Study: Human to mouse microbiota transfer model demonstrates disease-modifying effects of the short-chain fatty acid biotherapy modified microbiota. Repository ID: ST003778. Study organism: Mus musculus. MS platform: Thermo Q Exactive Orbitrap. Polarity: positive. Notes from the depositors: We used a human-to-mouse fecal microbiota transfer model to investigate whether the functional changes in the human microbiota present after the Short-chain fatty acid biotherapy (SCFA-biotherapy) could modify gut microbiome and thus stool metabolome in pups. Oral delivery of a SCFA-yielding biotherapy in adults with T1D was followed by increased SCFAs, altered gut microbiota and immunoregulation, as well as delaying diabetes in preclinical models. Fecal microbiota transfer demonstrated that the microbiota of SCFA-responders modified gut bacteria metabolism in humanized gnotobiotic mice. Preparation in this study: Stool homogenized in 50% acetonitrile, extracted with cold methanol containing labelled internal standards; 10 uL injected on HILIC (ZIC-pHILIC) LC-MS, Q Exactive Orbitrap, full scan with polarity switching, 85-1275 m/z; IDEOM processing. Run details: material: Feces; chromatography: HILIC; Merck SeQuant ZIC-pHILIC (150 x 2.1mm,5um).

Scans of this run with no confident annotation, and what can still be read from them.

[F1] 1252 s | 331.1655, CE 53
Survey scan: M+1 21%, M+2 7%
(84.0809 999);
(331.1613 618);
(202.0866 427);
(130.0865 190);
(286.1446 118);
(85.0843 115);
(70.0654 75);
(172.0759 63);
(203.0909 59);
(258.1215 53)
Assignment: Ranked ion formulas (unconfirmed): C18H23N2O4+ (score 0.55, explains 77%). If right, neutral C18H22N2O4, [M+H]+. Under C18H23N2O4+: assigned ions: 286.1446 C17H20NO3+, 202.0866 C12H12NO2+, 172.0759 C11H10NO+, 130.0865 C6H12NO2+, 84.0809 C5H10N+, 70.0654 C4H8N+. Precursor loses CH3NO to 286.1446.

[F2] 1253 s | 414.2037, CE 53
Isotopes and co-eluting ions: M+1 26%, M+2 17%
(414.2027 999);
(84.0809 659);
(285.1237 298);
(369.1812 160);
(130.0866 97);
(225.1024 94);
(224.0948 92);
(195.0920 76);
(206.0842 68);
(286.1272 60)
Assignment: Best ion formula, uncertain: C22H28N3O5+. Estimated probability 0.64.
Fragment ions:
- m/z 414.2027 C22H28N3O5+ precursor
- m/z 369.1812 C21H25N2O4+ (loss of CH3NO)
- m/z 285.1237 C16H17N2O3+ (loss of C6H11NO2)
- m/z 225.1024 C14H13N2O+ (loss of C8H15NO4)
- m/z 224.0948 C14H12N2O+•
- m/z 206.0842 C14H10N2+•
- m/z 195.0920 C13H11N2+
- m/z 130.0866 C6H12NO2+
- m/z 84.0809 C5H10N+

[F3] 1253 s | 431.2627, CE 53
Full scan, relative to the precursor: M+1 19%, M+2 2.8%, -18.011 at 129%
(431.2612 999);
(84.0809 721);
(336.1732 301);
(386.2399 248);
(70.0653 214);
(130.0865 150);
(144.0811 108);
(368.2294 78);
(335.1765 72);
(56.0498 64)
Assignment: Small ions: 144.0811 C10H10N+, 130.0865 C6H12NO2+, 84.0809 C5H10N+, 70.0653 C4H8N+, 56.0498 C3H6N+.
